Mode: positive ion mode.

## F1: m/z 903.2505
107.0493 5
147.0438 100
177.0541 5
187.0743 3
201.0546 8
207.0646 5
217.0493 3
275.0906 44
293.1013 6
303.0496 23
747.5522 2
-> Tentative composition C42H47O22+. This scan alone may not settle the call. Observed at 5.0 min.
Peak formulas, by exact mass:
  107.0493: C7H7O+
  147.0438: C9H7O2+
  177.0541: C10H9O3+
  201.0546: C12H9O3+
  207.0646: C11H11O4+
  275.0906: C15H15O5+
  293.1013: C15H17O6+
  303.0496: C15H11O7+

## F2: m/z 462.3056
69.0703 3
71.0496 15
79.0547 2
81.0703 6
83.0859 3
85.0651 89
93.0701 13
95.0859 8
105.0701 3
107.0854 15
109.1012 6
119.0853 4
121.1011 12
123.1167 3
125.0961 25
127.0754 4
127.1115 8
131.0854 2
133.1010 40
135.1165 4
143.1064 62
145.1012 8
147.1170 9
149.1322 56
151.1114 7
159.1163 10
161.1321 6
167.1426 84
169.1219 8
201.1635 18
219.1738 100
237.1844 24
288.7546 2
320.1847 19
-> Likely formula C23H40O8 ([M+NH4]+, ion C23H44NO8+). Observed at 5.1 min.
Peak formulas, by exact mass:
  71.0496: C4H7O+
  81.0703: C6H9+
  85.0651: C5H9O+
  93.0701: C7H9+
  95.0859: C7H11+
  107.0854: C8H11+
  109.1012: C8H13+
  121.1011: C9H13+
  125.0961: C8H13O+
  127.1115: C8H15O+
  133.1010: C10H13+
  135.1165: C10H15+
  143.1064: C8H15O2+
  145.1012: C11H13+
  147.1170: C11H15+
  149.1322: C11H17+
  151.1114: C10H15O+
  159.1163: C12H15+
  161.1321: C12H17+
  167.1426: C11H19O+
  169.1219: C10H17O2+
  201.1635: C15H21+
  219.1738: C15H23O+
  237.1844: C15H25O2+

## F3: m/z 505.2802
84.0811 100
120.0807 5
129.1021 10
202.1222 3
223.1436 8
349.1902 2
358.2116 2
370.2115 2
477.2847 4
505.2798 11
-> Tentatively Ceanothine B, CC(C)C1Oc2ccc(cc2)C=CNC(=O)C(Cc2ccccc2)NC(=O)C1NC(=O)C1CCCN1C or a related isomer (C29H36N4O4, [M+H]+). Observed at 5.1 min.
Peak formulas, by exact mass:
  84.0811: C5H10N+
  120.0807: C8H10N+
  129.1021: C6H13N2O+
  223.1436: C12H19N2O2+
  477.2847: C28H37N4O3+ (CO lost)
  505.2798: precursor
Possible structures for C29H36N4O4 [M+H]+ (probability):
  Ceanothine B, CC(C)C1Oc2ccc(cc2)C=CNC(=O)C(Cc2ccccc2)NC(=O)C1NC(=O)C1CCCN1C (50%)
  none of these (50%)

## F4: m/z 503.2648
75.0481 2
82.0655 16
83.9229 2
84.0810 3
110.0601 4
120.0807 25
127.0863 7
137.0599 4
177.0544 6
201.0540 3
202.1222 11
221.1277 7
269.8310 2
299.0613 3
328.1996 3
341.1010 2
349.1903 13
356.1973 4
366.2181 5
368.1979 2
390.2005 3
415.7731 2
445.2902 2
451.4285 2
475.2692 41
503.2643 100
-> Likely formula C29H34N4O4 ([M+H]+, ion C29H35N4O4+). Likely class: Carboxylic acids and derivatives. Observed at 5.1 min.
Peak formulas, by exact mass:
  82.0655: C5H8N+
  84.0810: C5H10N+
  110.0601: C6H8NO+
  120.0807: C8H10N+
  127.0863: C6H11N2O+
  137.0599: C8H9O2+
  177.0544: C10H9O3+
  201.0540: C12H9O3+
  202.1222: C13H16NO+
  221.1277: C12H17N2O2+
  349.1903: C22H25N2O2+
  356.1973: C20H26N3O3+
  366.2181: C22H28N3O2+
  475.2692: C28H35N4O3+ (CO lost)
  503.2643: precursor

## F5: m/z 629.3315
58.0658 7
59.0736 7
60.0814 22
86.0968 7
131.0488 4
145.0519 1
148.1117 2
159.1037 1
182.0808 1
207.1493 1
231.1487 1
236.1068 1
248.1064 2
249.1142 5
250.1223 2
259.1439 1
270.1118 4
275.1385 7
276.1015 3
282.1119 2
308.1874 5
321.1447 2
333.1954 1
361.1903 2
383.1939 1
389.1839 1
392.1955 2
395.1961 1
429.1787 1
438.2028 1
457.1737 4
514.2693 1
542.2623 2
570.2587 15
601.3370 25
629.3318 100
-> Losses from the precursor: CO to 601.3370, C3H9N to 570.2587. Fragments with one fitting formula: 148.1117 C10H14N+, 86.0968 C5H12N+, 60.0814 C3H10N+, 58.0658 C3H8N+. Observed at 5.1 min.

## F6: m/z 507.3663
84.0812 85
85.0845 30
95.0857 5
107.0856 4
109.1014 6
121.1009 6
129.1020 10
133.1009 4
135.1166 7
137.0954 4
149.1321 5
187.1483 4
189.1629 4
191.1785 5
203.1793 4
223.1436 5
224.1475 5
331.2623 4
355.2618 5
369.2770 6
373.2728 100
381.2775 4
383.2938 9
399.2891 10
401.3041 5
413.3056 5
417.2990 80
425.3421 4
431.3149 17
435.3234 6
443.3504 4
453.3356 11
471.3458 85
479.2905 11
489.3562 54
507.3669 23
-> Losses from the precursor: H2O to 489.3562, 2 H2O to 471.3458, 3 H2O to 453.3356. Fragments with one fitting formula: 149.1321 C11H17+, 135.1166 C10H15+, 121.1009 C9H13+, 109.1014 C8H13+, 84.0812 C5H10N+. Observed at 5.1 min.

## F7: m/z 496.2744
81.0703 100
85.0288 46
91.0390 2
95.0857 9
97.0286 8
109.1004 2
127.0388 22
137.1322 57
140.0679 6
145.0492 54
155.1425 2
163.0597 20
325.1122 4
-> Tentatively Jasminoside N, CC(C)=CCCC(C)=CCOC1OC(COC2OC(CO)C(O)C(O)C2O)C(O)C(O)C1O or a related isomer (C22H38O11, [M+NH4]+). Likely class: Prenol lipids. Observed at 5.1 min.
Peak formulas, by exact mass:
  81.0703: C6H9+
  85.0288: C4H5O2+
  95.0857: C7H11+
  97.0286: C5H5O2+
  127.0388: C6H7O3+
  137.1322: C10H17+
  145.0492: C6H9O4+
  163.0597: C6H11O5+
Possible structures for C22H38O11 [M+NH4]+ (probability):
  Jasminoside N, CC(C)=CCCC(C)=CCOC1OC(COC2OC(CO)C(O)C(O)C2O)C(O)C(O)C1O (12%)
  C=CC(C)(CCC=C(C)C)OC1OC(CO)C(OC2OC(CO)C(O)C(O)C2O)C(O)C1O (9%)
  CC(C)=CCCC(C)=CCOC1OC(CO)C(OC2OC(CO)C(O)C(O)C2O)C(O)C1O (6%)
  C=CC(C)(CCC=C(C)C)OC1OC(COC2OC(CO)C(O)C(O)C2O)C(O)C(O)C1O (in silico) (3%)
  none of these (70%)

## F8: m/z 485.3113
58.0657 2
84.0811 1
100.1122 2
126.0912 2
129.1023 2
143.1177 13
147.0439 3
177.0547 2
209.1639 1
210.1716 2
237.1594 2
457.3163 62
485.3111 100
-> Likely formula C27H40N4O4 ([M+H]+, ion C27H41N4O4+). Observed at 5.1 min.
Peak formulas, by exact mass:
  143.1177: C7H15N2O+
  147.0439: C9H7O2+
  457.3163: C26H41N4O3+ (CO lost)
  485.3111: precursor
Possible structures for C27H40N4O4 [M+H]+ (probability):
  Ceanothine D, CCC(C)C1Oc2ccc(cc2)C=CNC(=O)C(CC(C)C)NC(=O)C1NC(=O)C1CCCN1C (37%)
  CC1CNC(C2CC2)C(=O)N(C)C(C)C(=O)NC(CC2CC2)C(=O)NCCCc2ccccc2O1 (6%)
  CCCCCN1CC(=O)NC(Cc2ccccc2)C(=O)NC(C(C)CC)C(=O)N2CCCC2C1=O (4%)
  none of these (53%)

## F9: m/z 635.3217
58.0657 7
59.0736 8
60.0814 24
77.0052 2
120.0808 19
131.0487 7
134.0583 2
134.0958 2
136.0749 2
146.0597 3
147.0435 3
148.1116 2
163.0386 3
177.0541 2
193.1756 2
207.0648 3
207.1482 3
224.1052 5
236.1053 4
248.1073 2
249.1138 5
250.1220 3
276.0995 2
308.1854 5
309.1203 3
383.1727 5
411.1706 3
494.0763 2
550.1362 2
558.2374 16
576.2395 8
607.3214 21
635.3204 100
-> Fragments with one fitting formula: 148.1116 C10H14N+, 134.0958 C9H12N+, 120.0808 C8H10N+, 60.0814 C3H10N+, 58.0657 C3H8N+. Observed at 5.1 min.

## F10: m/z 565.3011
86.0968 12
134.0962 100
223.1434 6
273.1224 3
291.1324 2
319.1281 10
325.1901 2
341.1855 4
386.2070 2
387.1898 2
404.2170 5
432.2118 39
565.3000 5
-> Fragments with one fitting formula: 134.0962 C9H12N+, 86.0968 C5H12N+. Observed at 5.2 min.

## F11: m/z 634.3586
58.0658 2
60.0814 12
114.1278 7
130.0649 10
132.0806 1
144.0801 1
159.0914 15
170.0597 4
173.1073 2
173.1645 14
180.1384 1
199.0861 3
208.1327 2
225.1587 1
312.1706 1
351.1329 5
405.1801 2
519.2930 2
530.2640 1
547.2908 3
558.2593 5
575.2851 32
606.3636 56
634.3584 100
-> Tentative composition C35H48N5O6+. Likely class: Carboxylic acids and derivatives. Observed at 5.2 min.
Peak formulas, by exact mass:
  60.0814: C3H10N+
  114.1278: C7H16N+
  130.0649: C9H8N+
  159.0914: C10H11N2+
  170.0597: C11H8NO+
  173.1645: C9H21N2O+
  199.0861: C12H11N2O+
  351.1329: C20H19N2O4+
  547.2908: C31H39N4O5+ (C4H9NO lost)
  575.2851: C32H39N4O6+ (C3H9N lost)
  606.3636: C34H48N5O5+ (CO lost)
  634.3584: precursor

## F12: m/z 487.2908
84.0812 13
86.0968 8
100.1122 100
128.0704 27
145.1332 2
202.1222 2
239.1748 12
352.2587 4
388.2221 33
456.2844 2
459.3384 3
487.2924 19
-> Tentative composition C26H39N4O5+. Observed at 5.2 min.
Peak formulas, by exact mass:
  84.0812: C5H10N+
  86.0968: C5H12N+
  100.1122: C6H14N+
  128.0704: C6H10NO2+
  239.1748: C13H23N2O2+
  352.2587: C19H34N3O3+
  388.2221: C21H30N3O4+ (C5H9NO lost)
  487.2924: precursor

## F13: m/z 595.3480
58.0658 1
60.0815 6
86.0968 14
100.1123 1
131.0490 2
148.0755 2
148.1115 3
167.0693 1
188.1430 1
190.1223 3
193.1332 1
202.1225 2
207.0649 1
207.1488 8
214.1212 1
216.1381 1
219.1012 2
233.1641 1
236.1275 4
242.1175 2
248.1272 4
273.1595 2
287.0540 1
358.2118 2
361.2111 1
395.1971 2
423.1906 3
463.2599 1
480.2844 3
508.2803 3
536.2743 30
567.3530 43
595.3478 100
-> Tentative composition C33H47N4O6+. Observed at 5.2 min.
Peak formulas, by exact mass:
  60.0815: C3H10N+
  86.0968: C5H12N+
  131.0490: C9H7O+
  148.1115: C10H14N+
  190.1223: C12H16NO+
  207.1488: C12H19N2O+
  219.1012: C13H15O3+
  236.1275: C13H18NO3+
  242.1175: C15H16NO2+
  248.1272: C14H18NO3+
  273.1595: C16H21N2O2+
  423.1906: C24H27N2O5+
  480.2844: C28H38N3O4+
  508.2803: C29H38N3O5+ (C4H9NO lost)
  536.2743: C30H38N3O6+ (C3H9N lost)
  567.3530: C32H47N4O5+ (CO lost)
  595.3478: precursor

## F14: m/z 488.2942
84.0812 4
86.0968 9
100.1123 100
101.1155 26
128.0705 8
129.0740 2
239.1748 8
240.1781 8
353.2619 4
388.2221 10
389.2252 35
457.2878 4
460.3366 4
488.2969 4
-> Fragments with one fitting formula: 128.0705 C6H10NO2+, 100.1123 C6H14N+, 86.0968 C5H12N+. Observed at 5.2 min.

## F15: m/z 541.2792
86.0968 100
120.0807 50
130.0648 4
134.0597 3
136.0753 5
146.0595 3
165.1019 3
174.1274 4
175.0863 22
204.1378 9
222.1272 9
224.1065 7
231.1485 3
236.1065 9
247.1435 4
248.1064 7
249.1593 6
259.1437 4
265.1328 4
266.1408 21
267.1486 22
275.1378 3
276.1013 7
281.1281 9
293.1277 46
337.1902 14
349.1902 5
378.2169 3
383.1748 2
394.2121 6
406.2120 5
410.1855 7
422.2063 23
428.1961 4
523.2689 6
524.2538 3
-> Likely formula C32H36N4O4 ([M+H]+, ion C32H37N4O4+). Observed at 5.2 min.
Peak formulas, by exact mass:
  86.0968: C5H12N+
  120.0807: C8H10N+
  130.0648: C9H8N+
  136.0753: C8H10NO+
  174.1274: C12H16N+
  175.0863: C10H11N2O+
  204.1378: C13H18NO+
  222.1272: C16H16N+
  224.1065: C15H14NO+
  236.1065: C16H14NO+
  247.1435: C14H19N2O2+
  248.1064: C17H14NO+
  249.1593: C14H21N2O2+
  265.1328: C17H17N2O+
  266.1408: C17H18N2O+•
  267.1486: C17H19N2O+
  276.1013: C18H14NO2+
  281.1281: C17H17N2O2+
  293.1277: C18H17N2O2+
  337.1902: C21H25N2O2+
  349.1902: C22H25N2O2+
  394.2121: C23H28N3O3+
  406.2120: C24H28N3O3+
  410.1855: C26H24N3O2+
  422.2063: C24H28N3O4+
  428.1961: C26H26N3O3+
  523.2689: C32H35N4O3+ (H2O lost)
Possible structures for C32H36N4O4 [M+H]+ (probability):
  CCC(C)C1NC(=O)C(NC(=O)C(N)Cc2ccccc2)C(c2ccccc2)Oc2ccc(cc2)C=CNC1=O (in silico) (9%)
  CC(C)CC1NC(=O)C(NC(=O)C(N)Cc2ccccc2)C(c2ccccc2)Oc2ccc(cc2)C=CNC1=O (in silico) (3%)
  none of these (88%)

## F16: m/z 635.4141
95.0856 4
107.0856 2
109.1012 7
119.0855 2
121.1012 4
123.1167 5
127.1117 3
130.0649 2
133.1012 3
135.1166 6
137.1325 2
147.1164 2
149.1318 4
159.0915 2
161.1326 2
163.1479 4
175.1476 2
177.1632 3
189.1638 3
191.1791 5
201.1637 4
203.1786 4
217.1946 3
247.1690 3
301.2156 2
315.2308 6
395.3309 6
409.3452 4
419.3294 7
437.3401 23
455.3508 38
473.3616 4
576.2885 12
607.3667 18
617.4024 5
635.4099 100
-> Losses from the precursor: H2O to 617.4024, C6H10O5 to 473.3616, C6H12O6 to 455.3508. Fragments with one fitting formula: 163.1479 C12H19+, 161.1326 C12H17+, 159.0915 C10H11N2+, 149.1318 C11H17+, 147.1164 C11H15+, 137.1325 C10H17+, 135.1166 C10H15+, 133.1012 C10H13+, 130.0649 C9H8N+, 127.1117 C8H15O+, 123.1167 C9H15+, 121.1012 C9H13+, 119.0855 C9H11+, 109.1012 C8H13+, 107.0856 C8H11+, 95.0856 C7H11+. Observed at 5.2 min.

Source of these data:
Source: Ceanothus americanus
MS platform: Orbitrap Fusion
This injection: setting: botanical garden, adult live plants; material: flower
Project: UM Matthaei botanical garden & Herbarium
Keywords: Plant peptides
MassIVE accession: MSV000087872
